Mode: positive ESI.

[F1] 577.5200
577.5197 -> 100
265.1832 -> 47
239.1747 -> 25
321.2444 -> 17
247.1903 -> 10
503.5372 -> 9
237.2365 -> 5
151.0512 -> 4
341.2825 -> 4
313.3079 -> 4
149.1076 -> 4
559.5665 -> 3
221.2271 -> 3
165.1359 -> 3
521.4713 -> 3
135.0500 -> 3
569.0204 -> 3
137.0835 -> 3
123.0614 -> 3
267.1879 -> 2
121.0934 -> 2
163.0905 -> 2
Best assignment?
The ion is C37H69O4+. This scan alone may not settle the call. Retention 57.5 min.

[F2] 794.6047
614.6381 -> 100
264.2167 -> 50 "C13H30NO4+"
632.6528 -> 32
184.0022 -> 25
653.5698 -> 17
616.6552 -> 14
735.5350 -> 10 "C43H76O7P+ (loss of C3H9N)"
Which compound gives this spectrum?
Ion C46H85NO7P+, likely [M+H]+ of C46H84NO7P; structure open. Likely class: Glycerophospholipids. This scan alone may not settle the call. Retention 57.8 min.

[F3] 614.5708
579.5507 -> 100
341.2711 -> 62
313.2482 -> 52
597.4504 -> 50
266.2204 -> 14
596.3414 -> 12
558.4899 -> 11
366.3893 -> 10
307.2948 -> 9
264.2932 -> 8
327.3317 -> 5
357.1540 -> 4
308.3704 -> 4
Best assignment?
Best ion formula, uncertain: C37H76NO5+. Some main peaks are unassigned, so the spectrum may be mixed. Retention 57.2 min.

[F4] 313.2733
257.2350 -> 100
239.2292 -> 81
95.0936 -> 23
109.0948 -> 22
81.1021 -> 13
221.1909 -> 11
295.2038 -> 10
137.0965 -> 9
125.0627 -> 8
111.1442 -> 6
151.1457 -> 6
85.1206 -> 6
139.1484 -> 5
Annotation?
Best ion formula, uncertain: C19H37O3+. This scan alone may not settle the call. Some main peaks are unassigned, so the spectrum may be mixed. Retention 57.2 min.

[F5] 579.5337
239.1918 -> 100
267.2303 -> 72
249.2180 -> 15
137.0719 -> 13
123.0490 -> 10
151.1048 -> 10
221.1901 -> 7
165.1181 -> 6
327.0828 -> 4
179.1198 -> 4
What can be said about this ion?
Best ion formula, uncertain: C37H71O4+. Retention 57.1 min.

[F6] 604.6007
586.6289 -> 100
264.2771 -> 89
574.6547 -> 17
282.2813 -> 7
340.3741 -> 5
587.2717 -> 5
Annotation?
Best ion formula, uncertain: C40H78NO2+. Some main peaks are unassigned, so the spectrum may be mixed. Retention 58.1 min.

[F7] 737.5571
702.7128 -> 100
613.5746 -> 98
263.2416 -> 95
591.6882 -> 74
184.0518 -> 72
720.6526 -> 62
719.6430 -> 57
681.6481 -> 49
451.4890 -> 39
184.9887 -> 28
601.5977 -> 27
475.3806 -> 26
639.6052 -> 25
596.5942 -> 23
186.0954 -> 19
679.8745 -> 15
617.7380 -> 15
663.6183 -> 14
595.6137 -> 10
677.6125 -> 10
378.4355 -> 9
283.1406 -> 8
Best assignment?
Best ion formula, uncertain: C42H78N2O6P+. This scan alone may not settle the call. Some main peaks are unassigned, so the spectrum may be mixed. Retention 58.2 min.

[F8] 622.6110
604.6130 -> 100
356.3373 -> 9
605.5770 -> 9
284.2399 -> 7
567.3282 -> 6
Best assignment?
Best ion formula, uncertain: C40H80NO3+. This scan alone may not settle the call. Retention 58.1 min.

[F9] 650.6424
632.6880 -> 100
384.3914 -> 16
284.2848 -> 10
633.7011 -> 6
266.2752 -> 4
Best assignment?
The ion is C42H84NO3+. This scan alone may not settle the call. Retention 58.2 min.

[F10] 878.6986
184.0296 -> 100
737.6886 -> 60
592.5008 -> 5
819.7460 -> 4
736.6752 -> 4 "C46H91NO3P+"
What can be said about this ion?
Best ion formula, uncertain: C52H97NO7P+. This scan alone may not settle the call. Retention 57.6 min.

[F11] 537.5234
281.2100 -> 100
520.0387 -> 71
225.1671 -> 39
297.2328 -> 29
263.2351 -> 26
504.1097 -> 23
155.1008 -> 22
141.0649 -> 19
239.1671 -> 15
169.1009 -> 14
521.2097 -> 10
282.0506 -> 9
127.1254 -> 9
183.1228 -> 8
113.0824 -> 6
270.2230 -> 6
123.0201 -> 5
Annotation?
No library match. Formula: undetermined. Small ions: 169.1009 C13H13+, 141.0649 C6H9N2O2+. Retention 57.1 min.

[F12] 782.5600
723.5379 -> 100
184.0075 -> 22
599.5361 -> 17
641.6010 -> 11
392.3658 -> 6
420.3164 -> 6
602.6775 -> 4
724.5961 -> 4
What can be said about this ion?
Best ion formula, uncertain: C42H82NNaO8P+. This scan alone may not settle the call. Retention 57.6 min.

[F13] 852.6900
711.6714 -> 100
184.0356 -> 10 "C8H8O5+•"
712.4514 -> 4
Identity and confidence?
Likely the lipid HexCer 42:0;O3 (C48H95NO9, [M+Na]+). This ion alone may not settle the call. Retention 58.2 min.

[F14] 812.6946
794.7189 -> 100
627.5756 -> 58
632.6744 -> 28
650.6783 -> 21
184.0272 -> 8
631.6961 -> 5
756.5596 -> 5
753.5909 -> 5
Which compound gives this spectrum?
Best ion formula, uncertain: C48H94NO8+. Retention 58.1 min.

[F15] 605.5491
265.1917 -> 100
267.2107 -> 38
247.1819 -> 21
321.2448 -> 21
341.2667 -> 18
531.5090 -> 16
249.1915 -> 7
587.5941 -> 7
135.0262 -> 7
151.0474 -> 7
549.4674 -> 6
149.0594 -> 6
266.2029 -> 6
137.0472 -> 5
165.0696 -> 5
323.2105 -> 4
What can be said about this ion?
The ion is C39H73O4+. This scan alone may not settle the call. Retention 57.4 min.

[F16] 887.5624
627.5565 -> 100 "C38H75O6+"
283.0002 -> 48 "C11H8O7P+"
605.6223 -> 24 "C41H81O2+"
869.6011 -> 8
341.2801 -> 5
Best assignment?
Tentatively the lipid PI 38:4 (C47H83O13P, [M+H]+). Retention 57.6 min.

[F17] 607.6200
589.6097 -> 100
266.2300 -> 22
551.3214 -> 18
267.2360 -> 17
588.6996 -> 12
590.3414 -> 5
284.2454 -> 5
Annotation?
Best ion formula, uncertain: C40H80NO2+. What was isolated is the M+1 isotope of that ion. Retention 57.9 min.

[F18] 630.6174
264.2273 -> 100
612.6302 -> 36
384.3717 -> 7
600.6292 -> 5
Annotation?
Best ion formula, uncertain: C42H80NO2+. This scan alone may not settle the call. Some main peaks are unassigned, so the spectrum may be mixed. Retention 57.2 min.

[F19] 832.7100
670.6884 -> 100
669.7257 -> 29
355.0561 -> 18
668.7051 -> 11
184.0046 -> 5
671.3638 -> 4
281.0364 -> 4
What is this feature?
Tentatively the lipid HexCer 42:0;O3 (C48H95NO9, [M+H]+). What was isolated is the M+2 isotope of that ion. Retention 58.2 min.

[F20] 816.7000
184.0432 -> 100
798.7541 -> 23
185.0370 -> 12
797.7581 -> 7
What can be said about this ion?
Best ion formula, uncertain: C47H96N2O6P+. What was isolated is the M+1 isotope of that ion. Retention 58.0 min.

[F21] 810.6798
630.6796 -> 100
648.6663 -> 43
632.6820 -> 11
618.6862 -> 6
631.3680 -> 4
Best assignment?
Best ion formula, uncertain: C48H92NO8+. This scan alone may not settle the call. Retention 57.0 min.

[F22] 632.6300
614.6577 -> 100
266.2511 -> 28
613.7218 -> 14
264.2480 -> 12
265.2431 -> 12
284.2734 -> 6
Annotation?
The ion is C42H82NO2+. This scan alone may not settle the call. Some main peaks are unassigned, so the spectrum may be mixed. Retention 57.4 min.

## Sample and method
Sample origin: Homo sapiens
MS platform: LTQ Orbitrap Velos
Preparation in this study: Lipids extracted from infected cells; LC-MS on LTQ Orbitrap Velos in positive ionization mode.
Sample metadata: dose: MOI 5; strain: 2B4; time: 36 h post-infection; material: cells; method: lipidomics, positive ionization, LTQ Orbitrap Velos; treatment: icSARS-CoV delta ORF6 mutant infection
Title: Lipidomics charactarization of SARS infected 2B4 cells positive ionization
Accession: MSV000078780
